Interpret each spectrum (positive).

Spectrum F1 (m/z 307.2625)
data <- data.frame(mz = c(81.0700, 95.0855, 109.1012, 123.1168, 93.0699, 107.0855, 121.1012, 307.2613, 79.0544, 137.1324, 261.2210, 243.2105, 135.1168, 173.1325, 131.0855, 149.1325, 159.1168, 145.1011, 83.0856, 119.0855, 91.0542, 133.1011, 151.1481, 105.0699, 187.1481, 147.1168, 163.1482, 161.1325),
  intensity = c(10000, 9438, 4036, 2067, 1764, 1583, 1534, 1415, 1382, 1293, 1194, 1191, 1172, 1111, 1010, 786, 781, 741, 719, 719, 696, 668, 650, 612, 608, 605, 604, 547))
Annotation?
Likely formula C20H34O2 ([M+H]+, ion C20H35O2+). Likely class: Fatty Acyls. Estimated probability 0.97. It comes off at 813 s.
Peaks: m/z 79.0544 C6H7+; m/z 81.0700 C6H9+; m/z 83.0856 C6H11+; m/z 91.0542 C7H7+; m/z 93.0699 C7H9+; m/z 95.0855 C7H11+; m/z 105.0699 C8H9+; m/z 107.0855 C8H11+; m/z 109.1012 C8H13+; m/z 119.0855 C9H11+; m/z 121.1012 C9H13+; m/z 123.1168 C9H15+; m/z 131.0855 C10H11+; m/z 133.1011 C10H13+; m/z 135.1168 C10H15+; m/z 137.1324 C10H17+; m/z 145.1011 C11H13+; m/z 147.1168 C11H15+; m/z 149.1325 C11H17+; m/z 151.1481 C11H19+; m/z 159.1168 C12H15+; m/z 161.1325 C12H17+; m/z 163.1482 C12H19+; m/z 243.2105 C18H27+ (loss of C2H8O2); m/z 261.2210 C18H29O+ (loss of C2H6O); m/z 307.2613 precursor

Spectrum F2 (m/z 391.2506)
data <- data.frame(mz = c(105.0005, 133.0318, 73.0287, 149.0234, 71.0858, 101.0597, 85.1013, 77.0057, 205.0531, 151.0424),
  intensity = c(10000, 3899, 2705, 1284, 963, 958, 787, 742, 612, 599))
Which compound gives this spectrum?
Likely formula C20H38O5S ([M+H]+, ion C20H39O5S+). Likely class: Carboxylic acids and derivatives. Estimated probability 0.82. It comes off at 811 s.
Peaks: m/z 71.0858 C5H11+; m/z 73.0287 C3H5O2+; m/z 77.0057 C2H5OS+; m/z 85.1013 C6H13+; m/z 101.0597 C5H9O2+; m/z 105.0005 C3H5O2S+; m/z 133.0318 C5H9O2S+; m/z 151.0424 C5H11O3S+; m/z 205.0531 C8H13O4S+

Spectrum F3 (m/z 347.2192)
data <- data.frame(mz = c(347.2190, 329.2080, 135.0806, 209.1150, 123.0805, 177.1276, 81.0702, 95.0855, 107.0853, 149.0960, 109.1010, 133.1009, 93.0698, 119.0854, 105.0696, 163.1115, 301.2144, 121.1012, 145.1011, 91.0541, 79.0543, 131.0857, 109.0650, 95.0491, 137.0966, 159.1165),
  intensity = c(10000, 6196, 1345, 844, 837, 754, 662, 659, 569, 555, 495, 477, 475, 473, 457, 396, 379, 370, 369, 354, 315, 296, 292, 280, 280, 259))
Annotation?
Best ion formula, uncertain: C19H32NaO4+. Estimated probability 0.52. It comes off at 793 s.
Peaks: m/z 79.0543 C6H7+; m/z 81.0702 C6H9+; m/z 91.0541 C7H7+; m/z 93.0698 C7H9+; m/z 95.0491 C6H7O+; m/z 95.0855 C7H11+; m/z 105.0696 C8H9+; m/z 107.0853 C8H11+; m/z 109.0650 C7H9O+; m/z 109.1010 C8H13+; m/z 119.0854 C9H11+; m/z 121.1012 C9H13+; m/z 123.0805 C8H11O+; m/z 131.0857 C10H11+; m/z 133.1009 C10H13+; m/z 135.0806 C9H11O+; m/z 137.0966 C9H13O+; m/z 145.1011 C11H13+; m/z 149.0960 C10H13O+; m/z 159.1165 C12H15+; m/z 163.1115 C11H15O+; m/z 177.1276 C12H17O+; m/z 209.1150 C10H18NaO3+; m/z 301.2144 C18H30NaO2+ (loss of CH2O2); m/z 329.2080 C19H30NaO3+ (loss of H2O); m/z 347.2190 precursor

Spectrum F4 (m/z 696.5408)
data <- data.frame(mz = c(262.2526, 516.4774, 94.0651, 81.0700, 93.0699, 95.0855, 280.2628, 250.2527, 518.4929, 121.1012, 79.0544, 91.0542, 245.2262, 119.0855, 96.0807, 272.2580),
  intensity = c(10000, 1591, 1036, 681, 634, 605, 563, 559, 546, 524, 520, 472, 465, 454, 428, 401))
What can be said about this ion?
A weak lead: HexCer 34:3;O2, C40H73NO8, [M+H]+. Estimated probability 0.56. It comes off at 796 s.
Peaks: m/z 79.0544 C6H7+; m/z 81.0700 C6H9+; m/z 91.0542 C7H7+; m/z 93.0699 C7H9+; m/z 94.0651 C6H8N+; m/z 95.0855 C7H11+; m/z 96.0807 C6H10N+; m/z 119.0855 C9H11+; m/z 121.1012 C9H13+; m/z 245.2262 C18H29+; m/z 250.2527 C17H32N+; m/z 262.2526 C18H32N+; m/z 272.2580 C16H34NO2+; m/z 280.2628 C18H34NO+; m/z 516.4774 C34H62NO2+; m/z 518.4929 C34H64NO2+

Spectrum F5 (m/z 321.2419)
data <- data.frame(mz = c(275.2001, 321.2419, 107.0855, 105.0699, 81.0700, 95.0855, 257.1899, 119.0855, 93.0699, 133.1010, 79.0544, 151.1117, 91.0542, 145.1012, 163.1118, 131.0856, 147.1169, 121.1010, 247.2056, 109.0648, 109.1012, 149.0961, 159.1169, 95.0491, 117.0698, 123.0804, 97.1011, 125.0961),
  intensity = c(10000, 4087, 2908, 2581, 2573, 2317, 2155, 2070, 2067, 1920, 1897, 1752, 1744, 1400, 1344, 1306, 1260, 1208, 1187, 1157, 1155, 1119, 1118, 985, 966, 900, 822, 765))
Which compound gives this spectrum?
A weak lead: FA 18:4;O ethyl ester, C20H32O3, [M+H]+. Estimated probability 0.69. It comes off at 792 s.
Peaks: m/z 79.0544 C6H7+; m/z 81.0700 C6H9+; m/z 91.0542 C7H7+; m/z 93.0699 C7H9+; m/z 95.0491 C6H7O+; m/z 95.0855 C7H11+; m/z 97.1011 C7H13+; m/z 105.0699 C8H9+; m/z 107.0855 C8H11+; m/z 109.0648 C7H9O+; m/z 109.1012 C8H13+; m/z 117.0698 C9H9+; m/z 119.0855 C9H11+; m/z 121.1010 C9H13+; m/z 123.0804 C8H11O+; m/z 125.0961 C8H13O+; m/z 131.0856 C10H11+; m/z 133.1010 C10H13+; m/z 145.1012 C11H13+; m/z 147.1169 C11H15+; m/z 149.0961 C10H13O+; m/z 151.1117 C10H15O+; m/z 159.1169 C12H15+; m/z 163.1118 C11H15O+; m/z 247.2056 C17H27O+ (loss of C3H6O2); m/z 257.1899 C18H25O+ (loss of C2H8O2); m/z 275.2001 C18H27O2+ (loss of C2H6O); m/z 321.2419 precursor

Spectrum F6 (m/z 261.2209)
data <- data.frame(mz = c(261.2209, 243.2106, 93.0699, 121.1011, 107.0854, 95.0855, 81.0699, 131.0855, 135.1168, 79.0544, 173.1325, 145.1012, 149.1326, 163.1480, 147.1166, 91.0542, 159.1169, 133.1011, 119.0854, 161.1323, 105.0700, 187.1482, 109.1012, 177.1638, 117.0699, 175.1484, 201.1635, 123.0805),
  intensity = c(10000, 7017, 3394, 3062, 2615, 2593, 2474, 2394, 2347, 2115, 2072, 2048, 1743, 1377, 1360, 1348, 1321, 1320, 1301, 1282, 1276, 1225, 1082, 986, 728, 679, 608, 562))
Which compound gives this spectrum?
A weak lead: FA 18:3, C18H30O2, [M+H-H2O]+. Estimated probability 0.54. It comes off at 815 s.
Peaks: m/z 79.0544 C6H7+; m/z 81.0699 C6H9+; m/z 91.0542 C7H7+; m/z 93.0699 C7H9+; m/z 95.0855 C7H11+; m/z 105.0700 C8H9+; m/z 107.0854 C8H11+; m/z 109.1012 C8H13+; m/z 117.0699 C9H9+; m/z 119.0854 C9H11+; m/z 121.1011 C9H13+; m/z 123.0805 C8H11O+; m/z 131.0855 C10H11+; m/z 133.1011 C10H13+; m/z 135.1168 C10H15+; m/z 145.1012 C11H13+; m/z 147.1166 C11H15+; m/z 149.1326 C11H17+; m/z 159.1169 C12H15+; m/z 161.1323 C12H17+; m/z 163.1480 C12H19+ (loss of C6H10O); m/z 173.1325 C13H17+ (loss of C5H12O); m/z 175.1484 C13H19+ (loss of C5H10O); m/z 177.1638 C13H21+ (loss of C5H8O); m/z 187.1482 C14H19+ (loss of C4H10O); m/z 201.1635 C15H21+ (loss of C3H8O); m/z 243.2106 C18H27+ (loss of H2O); m/z 261.2209 precursor

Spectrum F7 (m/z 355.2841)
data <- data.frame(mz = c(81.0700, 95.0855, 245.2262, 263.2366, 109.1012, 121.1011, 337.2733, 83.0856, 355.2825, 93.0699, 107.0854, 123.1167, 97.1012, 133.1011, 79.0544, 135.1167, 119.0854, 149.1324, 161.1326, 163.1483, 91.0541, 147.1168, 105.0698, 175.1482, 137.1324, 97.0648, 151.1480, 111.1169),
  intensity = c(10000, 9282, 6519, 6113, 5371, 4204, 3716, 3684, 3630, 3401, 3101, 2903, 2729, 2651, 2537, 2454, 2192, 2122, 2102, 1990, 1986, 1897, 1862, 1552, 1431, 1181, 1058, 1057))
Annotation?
Likely formula C21H38O4 ([M+H]+, ion C21H39O4+). Estimated probability 0.95. It comes off at 807 s.
Peaks: m/z 79.0544 C6H7+; m/z 81.0700 C6H9+; m/z 83.0856 C6H11+; m/z 91.0541 C7H7+; m/z 93.0699 C7H9+; m/z 95.0855 C7H11+; m/z 97.0648 C6H9O+; m/z 97.1012 C7H13+; m/z 105.0698 C8H9+; m/z 107.0854 C8H11+; m/z 109.1012 C8H13+; m/z 111.1169 C8H15+; m/z 119.0854 C9H11+; m/z 121.1011 C9H13+; m/z 123.1167 C9H15+; m/z 133.1011 C10H13+; m/z 135.1167 C10H15+; m/z 137.1324 C10H17+; m/z 147.1168 C11H15+; m/z 149.1324 C11H17+; m/z 151.1480 C11H19+; m/z 161.1326 C12H17+; m/z 163.1483 C12H19+; m/z 175.1482 C13H19+; m/z 245.2262 C18H29+; m/z 263.2366 C18H31O+ (loss of C3H8O3); m/z 337.2733 C21H37O3+ (loss of H2O); m/z 355.2825 precursor

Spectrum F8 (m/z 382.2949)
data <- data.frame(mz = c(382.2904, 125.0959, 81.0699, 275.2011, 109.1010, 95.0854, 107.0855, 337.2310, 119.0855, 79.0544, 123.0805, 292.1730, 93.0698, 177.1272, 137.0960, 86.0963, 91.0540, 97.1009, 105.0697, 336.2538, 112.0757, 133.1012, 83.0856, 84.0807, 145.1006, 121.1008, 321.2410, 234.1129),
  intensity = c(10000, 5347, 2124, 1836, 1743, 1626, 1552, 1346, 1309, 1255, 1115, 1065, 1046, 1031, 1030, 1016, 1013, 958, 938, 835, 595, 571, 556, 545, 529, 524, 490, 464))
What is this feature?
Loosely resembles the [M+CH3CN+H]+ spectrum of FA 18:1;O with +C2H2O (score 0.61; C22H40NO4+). Formula candidates: C22H40NO4+ (score 0.67, explains 85%). Assuming C22H40NO4+: peaks explained: 336.2538 C20H34NO3+, 321.2410 C20H33O3+, 177.1272 C12H17O+, 145.1006 C11H13+, 137.0960 C9H13O+, 133.1012 C10H13+, 125.0959 C8H13O+, 123.0805 C8H11O+, 121.1008 C9H13+, 119.0855 C9H11+, 112.0757 C6H10NO+, 109.1010 C8H13+, 107.0855 C8H11+, 105.0697 C8H9+, 97.1009 C7H13+, 95.0854 C7H11+, 93.0698 C7H9+, 91.0540 C7H7+, 86.0963 C5H12N+, 84.0807 C5H10N+, 83.0856 C6H11+, 81.0699 C6H9+, 79.0544 C6H7+. Precursor loses C2H6O to 336.2538. It comes off at 799 s.

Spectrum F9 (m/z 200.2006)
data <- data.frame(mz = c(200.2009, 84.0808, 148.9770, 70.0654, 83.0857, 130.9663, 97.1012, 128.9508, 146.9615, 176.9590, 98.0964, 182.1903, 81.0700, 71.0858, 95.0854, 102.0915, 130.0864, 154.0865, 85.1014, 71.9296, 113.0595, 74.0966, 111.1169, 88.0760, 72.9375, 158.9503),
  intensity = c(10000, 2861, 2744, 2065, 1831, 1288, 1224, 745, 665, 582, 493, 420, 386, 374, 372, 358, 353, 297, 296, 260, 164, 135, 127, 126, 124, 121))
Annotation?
Likely formula C12H25NO ([M+H]+, ion C12H26NO+). Estimated probability 0.87. It comes off at 798 s.
Peaks: m/z 70.0654 C4H8N+; m/z 71.0858 C5H11+; m/z 74.0966 C4H12N+; m/z 81.0700 C6H9+; m/z 83.0857 C6H11+; m/z 84.0808 C5H10N+; m/z 85.1014 C6H13+; m/z 88.0760 C4H10NO+; m/z 95.0854 C7H11+; m/z 97.1012 C7H13+; m/z 98.0964 C6H12N+; m/z 102.0915 C5H12NO+ (loss of C7H14); m/z 111.1169 C8H15+ (loss of C4H11NO); m/z 182.1903 C12H24N+ (loss of H2O); m/z 200.2009 precursor

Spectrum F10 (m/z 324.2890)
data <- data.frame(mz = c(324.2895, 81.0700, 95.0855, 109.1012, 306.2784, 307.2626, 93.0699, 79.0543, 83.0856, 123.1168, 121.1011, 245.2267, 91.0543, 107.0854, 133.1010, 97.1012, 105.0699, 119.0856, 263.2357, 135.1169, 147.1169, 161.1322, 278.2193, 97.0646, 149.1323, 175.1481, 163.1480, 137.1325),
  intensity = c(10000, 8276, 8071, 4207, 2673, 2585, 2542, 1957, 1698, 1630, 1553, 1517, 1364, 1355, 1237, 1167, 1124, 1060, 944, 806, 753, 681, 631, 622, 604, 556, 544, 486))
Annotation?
Likely formula C20H37NO2 ([M+H]+, ion C20H38NO2+). Estimated probability 0.97. It comes off at 792 s.
Peaks: m/z 79.0543 C6H7+; m/z 81.0700 C6H9+; m/z 83.0856 C6H11+; m/z 91.0543 C7H7+; m/z 93.0699 C7H9+; m/z 95.0855 C7H11+; m/z 97.0646 C6H9O+; m/z 97.1012 C7H13+; m/z 105.0699 C8H9+; m/z 107.0854 C8H11+; m/z 109.1012 C8H13+; m/z 119.0856 C9H11+; m/z 121.1011 C9H13+; m/z 123.1168 C9H15+; m/z 133.1010 C10H13+; m/z 135.1169 C10H15+; m/z 137.1325 C10H17+; m/z 147.1169 C11H15+; m/z 149.1323 C11H17+; m/z 161.1322 C12H17+; m/z 163.1480 C12H19+; m/z 175.1481 C13H19+; m/z 245.2267 C18H29+ (loss of C2H9NO2); m/z 263.2357 C18H31O+ (loss of C2H7NO); m/z 306.2784 C20H36NO+ (loss of H2O); m/z 307.2626 C20H35O2+ (loss of NH3); m/z 324.2895 precursor

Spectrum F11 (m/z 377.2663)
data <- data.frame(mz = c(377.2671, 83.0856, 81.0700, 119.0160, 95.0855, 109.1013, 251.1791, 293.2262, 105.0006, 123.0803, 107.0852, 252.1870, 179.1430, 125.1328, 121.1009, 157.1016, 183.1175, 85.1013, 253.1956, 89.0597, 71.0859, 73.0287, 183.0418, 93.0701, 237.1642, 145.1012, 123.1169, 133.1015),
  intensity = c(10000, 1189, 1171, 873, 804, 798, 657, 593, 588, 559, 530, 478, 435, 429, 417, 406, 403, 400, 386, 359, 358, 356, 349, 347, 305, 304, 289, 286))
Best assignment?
Likely formula C23H36O4 ([M+H]+, ion C23H37O4+). A better scan would help confirm this. Estimated probability 0.74. It comes off at 794 s.
Peaks: m/z 71.0859 C5H11+; m/z 73.0287 C3H5O2+; m/z 81.0700 C6H9+; m/z 83.0856 C6H11+; m/z 85.1013 C6H13+; m/z 93.0701 C7H9+; m/z 95.0855 C7H11+; m/z 107.0852 C8H11+; m/z 109.1013 C8H13+; m/z 121.1009 C9H13+; m/z 123.0803 C8H11O+; m/z 123.1169 C9H15+; m/z 125.1328 C9H17+; m/z 133.1015 C10H13+; m/z 145.1012 C11H13+; m/z 157.1016 C12H13+; m/z 179.1430 C12H19O+; m/z 183.1175 C14H15+; m/z 293.2262 C22H29+ (loss of CH8O4); m/z 377.2671 precursor

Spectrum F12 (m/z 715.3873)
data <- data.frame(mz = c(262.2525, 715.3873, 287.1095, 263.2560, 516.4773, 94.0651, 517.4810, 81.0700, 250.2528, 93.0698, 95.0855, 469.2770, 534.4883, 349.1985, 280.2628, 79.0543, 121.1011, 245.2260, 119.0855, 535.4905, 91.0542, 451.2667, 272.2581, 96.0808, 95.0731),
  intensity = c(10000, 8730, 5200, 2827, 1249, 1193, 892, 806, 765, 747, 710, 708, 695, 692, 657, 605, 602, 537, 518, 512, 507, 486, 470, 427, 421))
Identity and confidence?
Best ion formula, uncertain: C34H60NaO14+. Much of the strong signal is not assigned to this ion. It comes off at 803 s.

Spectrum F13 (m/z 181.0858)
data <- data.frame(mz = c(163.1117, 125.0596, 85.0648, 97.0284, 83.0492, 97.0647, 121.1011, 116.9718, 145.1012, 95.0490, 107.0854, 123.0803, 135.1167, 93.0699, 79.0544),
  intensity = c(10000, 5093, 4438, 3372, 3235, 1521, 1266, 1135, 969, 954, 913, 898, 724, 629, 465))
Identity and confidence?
Ion formula C10H13O3+; adduct and structure open. Estimated probability 0.99. It comes off at 805 s.
Peaks: m/z 79.0544 C6H7+; m/z 83.0492 C5H7O+ (loss of C5H6O2); m/z 85.0648 C5H9O+ (loss of C5H4O2); m/z 93.0699 C7H9+ (loss of C3H4O3); m/z 95.0490 C6H7O+ (loss of C4H6O2); m/z 97.0284 C5H5O2+ (loss of C5H8O); m/z 97.0647 C6H9O+ (loss of C4H4O2); m/z 107.0854 C8H11+ (loss of C2H2O3); m/z 123.0803 C8H11O+ (loss of C2H2O2); m/z 125.0596 C7H9O2+ (loss of C3H4O)

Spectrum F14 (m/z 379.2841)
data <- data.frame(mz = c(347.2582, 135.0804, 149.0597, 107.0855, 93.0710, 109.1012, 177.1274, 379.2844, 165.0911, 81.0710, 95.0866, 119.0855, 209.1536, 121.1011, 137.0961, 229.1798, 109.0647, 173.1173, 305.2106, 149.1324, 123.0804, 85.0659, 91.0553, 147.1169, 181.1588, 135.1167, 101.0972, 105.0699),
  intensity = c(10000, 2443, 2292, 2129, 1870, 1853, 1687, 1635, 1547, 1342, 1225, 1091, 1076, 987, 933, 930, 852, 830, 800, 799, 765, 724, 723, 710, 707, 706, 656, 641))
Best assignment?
Likely formula C23H38O4 ([M+H]+, ion C23H39O4+). Estimated probability 0.83. It comes off at 807 s.
Peaks: m/z 105.0699 C8H9+; m/z 107.0855 C8H11+; m/z 109.0647 C7H9O+; m/z 109.1012 C8H13+; m/z 119.0855 C9H11+; m/z 121.1011 C9H13+; m/z 123.0804 C8H11O+; m/z 135.0804 C9H11O+; m/z 135.1167 C10H15+; m/z 137.0961 C9H13O+; m/z 147.1169 C11H15+; m/z 149.0597 C9H9O2+; m/z 149.1324 C11H17+; m/z 165.0911 C10H13O2+; m/z 173.1173 C9H17O3+; m/z 177.1274 C12H17O+; m/z 181.1588 C12H21O+; m/z 209.1536 C13H21O2+; m/z 229.1798 C13H25O3+; m/z 305.2106 C19H29O3+ (loss of C4H10O); m/z 347.2582 C22H35O3+ (loss of CH4O); m/z 379.2844 precursor

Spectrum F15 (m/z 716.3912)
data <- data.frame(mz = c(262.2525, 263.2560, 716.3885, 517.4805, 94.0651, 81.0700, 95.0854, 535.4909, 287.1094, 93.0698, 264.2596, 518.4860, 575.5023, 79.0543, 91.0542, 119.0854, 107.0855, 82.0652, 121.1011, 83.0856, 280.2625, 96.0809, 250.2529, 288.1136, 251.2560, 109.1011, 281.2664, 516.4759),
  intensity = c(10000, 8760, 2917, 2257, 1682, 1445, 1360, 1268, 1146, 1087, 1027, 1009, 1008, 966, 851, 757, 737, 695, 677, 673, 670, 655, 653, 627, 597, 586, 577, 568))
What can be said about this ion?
Best ion formula, uncertain: C34H60NaO14+. The selected precursor is its M+1 isotope peak. It comes off at 806 s.

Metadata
Species: Solanum lycopersicum
Instrument: Q Exactive
Preparation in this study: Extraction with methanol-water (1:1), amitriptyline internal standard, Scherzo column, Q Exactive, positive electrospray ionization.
This injection: extract: methanol-water (1:1); method: Scherzo column, positive ESI, Q Exactive; time: 1 days post planting; material: Seedling
Study: Tomato Endophyte Positive Mode
Tags: Tomato, Endophyte
Repository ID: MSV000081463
